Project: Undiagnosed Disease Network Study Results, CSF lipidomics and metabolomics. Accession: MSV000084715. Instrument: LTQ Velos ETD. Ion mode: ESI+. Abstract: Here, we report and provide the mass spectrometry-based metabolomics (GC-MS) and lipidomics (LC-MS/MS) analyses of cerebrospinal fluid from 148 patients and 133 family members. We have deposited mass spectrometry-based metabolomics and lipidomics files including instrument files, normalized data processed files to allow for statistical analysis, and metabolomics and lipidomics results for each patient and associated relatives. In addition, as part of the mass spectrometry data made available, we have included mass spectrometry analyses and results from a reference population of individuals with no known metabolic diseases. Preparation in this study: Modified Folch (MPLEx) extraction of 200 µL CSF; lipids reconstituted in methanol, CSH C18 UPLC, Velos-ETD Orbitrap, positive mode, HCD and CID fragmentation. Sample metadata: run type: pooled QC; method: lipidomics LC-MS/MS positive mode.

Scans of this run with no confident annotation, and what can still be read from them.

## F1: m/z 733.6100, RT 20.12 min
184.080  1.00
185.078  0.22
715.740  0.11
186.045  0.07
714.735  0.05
Ion formula probably C42H86O7P+. This scan alone may not settle the call. Much of the strong signal is not assigned to this ion.

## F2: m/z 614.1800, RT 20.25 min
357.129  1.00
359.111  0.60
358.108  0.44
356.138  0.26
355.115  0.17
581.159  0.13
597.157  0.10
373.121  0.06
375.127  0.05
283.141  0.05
Tentative formulas, best first: C29H32N3O10S+, score 0.48. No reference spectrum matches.

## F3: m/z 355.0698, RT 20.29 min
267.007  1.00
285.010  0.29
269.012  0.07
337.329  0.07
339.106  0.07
Reads as siloxane background ion. This scan alone may not settle the call. Confidence 0.93.

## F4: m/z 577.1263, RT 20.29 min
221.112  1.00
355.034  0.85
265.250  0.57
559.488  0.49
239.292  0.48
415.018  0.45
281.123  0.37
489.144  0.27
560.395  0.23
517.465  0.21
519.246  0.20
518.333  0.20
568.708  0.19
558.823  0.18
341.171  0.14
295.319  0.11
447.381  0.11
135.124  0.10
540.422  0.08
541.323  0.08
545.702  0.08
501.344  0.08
Reads as siloxane background ion. This scan alone may not settle the call. Confidence 0.93.

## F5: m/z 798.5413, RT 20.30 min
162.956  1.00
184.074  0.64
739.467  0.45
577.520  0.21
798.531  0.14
C42H82KNO8P+; most likely C42H82NO8P as [M+K]+. No structure assigned. Class: Glycerophospholipids. Confidence 0.87.
Peaks:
- 162.956 C2H5KO4P+
- 577.520 C37H69O4+
- 739.467 C39H73KO8P+ (loss of C3H9N)

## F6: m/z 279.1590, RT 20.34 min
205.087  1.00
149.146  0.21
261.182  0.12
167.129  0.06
Ion formula probably C16H23O4+. Confidence 0.74.
Peaks:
- 205.087 C12H13O3+ (loss of C4H10O)

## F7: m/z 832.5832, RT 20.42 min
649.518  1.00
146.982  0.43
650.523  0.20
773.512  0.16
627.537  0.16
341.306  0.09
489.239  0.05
A weak lead: PC 38:4, C46H84NO8P, [M+Na]+. Confidence 0.50.
Peaks:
- 146.982 C2H5NaO4P+
- 341.306 C21H41O3+
- 489.239 C25H39NaO6P+
- 627.537 C41H71O4+
- 773.512 C43H75NaO8P+ (loss of C3H9N)

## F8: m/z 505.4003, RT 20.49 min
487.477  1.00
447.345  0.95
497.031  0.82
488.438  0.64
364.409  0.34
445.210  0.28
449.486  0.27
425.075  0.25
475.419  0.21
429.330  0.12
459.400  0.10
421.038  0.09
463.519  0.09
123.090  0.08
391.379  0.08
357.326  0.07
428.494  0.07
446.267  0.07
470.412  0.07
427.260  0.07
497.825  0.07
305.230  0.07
Ion formula probably C30H53N2O4+. This scan alone may not settle the call.

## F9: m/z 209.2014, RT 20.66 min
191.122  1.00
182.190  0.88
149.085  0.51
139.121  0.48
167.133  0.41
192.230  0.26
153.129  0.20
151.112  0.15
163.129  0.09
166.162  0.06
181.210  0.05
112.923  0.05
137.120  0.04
Precursor loses HCN to 182.190. No formula scored well. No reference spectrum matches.

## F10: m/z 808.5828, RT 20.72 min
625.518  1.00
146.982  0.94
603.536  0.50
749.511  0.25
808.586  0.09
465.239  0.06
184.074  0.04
C44H84NNaO8P+; most likely C44H84NO8P as [M+Na]+. No structure assigned. Confidence 0.70.
Peaks:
- 146.982 C2H5NaO4P+
- 465.239 C23H39NaO6P+
- 603.536 C39H71O4+
- 749.511 C41H75NaO8P+ (loss of C3H9N)
- 808.586 C44H84NNaO8P+ precursor

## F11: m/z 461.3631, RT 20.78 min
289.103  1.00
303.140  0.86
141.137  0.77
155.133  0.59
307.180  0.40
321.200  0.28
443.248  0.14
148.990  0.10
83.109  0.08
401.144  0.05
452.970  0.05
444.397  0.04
Composition C29H49O4+; not identified further. This scan alone may not settle the call. Much of the strong signal is not assigned to this ion.

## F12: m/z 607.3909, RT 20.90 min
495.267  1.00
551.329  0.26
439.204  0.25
C38H56O4P+; most likely C38H55O4P as [M+H]+. No structure assigned. Class: Organic phosphoric acids and derivatives. Confidence 0.88.
Peaks:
- 439.204 C26H32O4P+ (loss of C12H24)
- 495.267 C30H40O4P+ (loss of C8H16)
- 551.329 C34H48O4P+ (loss of C4H8)
Candidates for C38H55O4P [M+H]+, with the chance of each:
- CC(C)(C)c1ccc(OP(=O)(Oc2ccc(C(C)(C)C)cc2C(C)(C)C)Oc2ccc(C(C)(C)C)cc2C(C)(C)C)cc1 (in silico), p=0.16
- (2-tert-butylphenyl) bis(2,4-ditert-butylphenyl) phosphate, CC(C)(C)c1ccc(OP(=O)(Oc2ccccc2C(C)(C)C)Oc2ccc(C(C)(C)C)cc2C(C)(C)C)c(C(C)(C)C)c1, p=0.04
- something else, p=0.80

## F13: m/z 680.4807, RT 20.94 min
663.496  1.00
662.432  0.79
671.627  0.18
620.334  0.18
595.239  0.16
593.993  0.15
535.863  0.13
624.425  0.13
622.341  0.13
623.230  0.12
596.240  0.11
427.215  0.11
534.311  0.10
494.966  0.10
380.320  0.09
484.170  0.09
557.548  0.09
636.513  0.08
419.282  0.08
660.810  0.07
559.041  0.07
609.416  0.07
Ion formula probably C42H67NO4P+. Another ion of the same compound would help confirm this.

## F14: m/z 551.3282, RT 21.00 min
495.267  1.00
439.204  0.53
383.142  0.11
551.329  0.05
C34H48O4P+; most likely C34H47O4P as [M+H]+. No structure assigned. Confidence 0.75.
Peaks:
- 383.142 C22H24O4P+ (loss of C12H24)
- 439.204 C26H32O4P+ (loss of C8H16)
- 495.267 C30H40O4P+ (loss of C4H8)
- 551.329 C34H48O4P+ precursor
Candidates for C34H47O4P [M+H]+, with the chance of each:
- bis(2,4-ditert-butylphenyl) phenyl phosphate, CC(C)(C)c1ccc(OP(=O)(Oc2ccccc2)Oc2ccc(C(C)(C)C)cc2C(C)(C)C)c(C(C)(C)C)c1, p=0.28
- CC(C)(C)c1ccc(OP(=O)(Oc2ccc(C(C)(C)C)cc2)Oc2ccc(C(C)(C)C)cc2C(C)(C)C)cc1 (in silico), p=0.03
- something else, p=0.69

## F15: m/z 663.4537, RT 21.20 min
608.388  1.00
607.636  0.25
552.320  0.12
Ion formula probably C42H64O4P+. This scan alone may not settle the call. Much of the strong signal is not assigned to this ion.
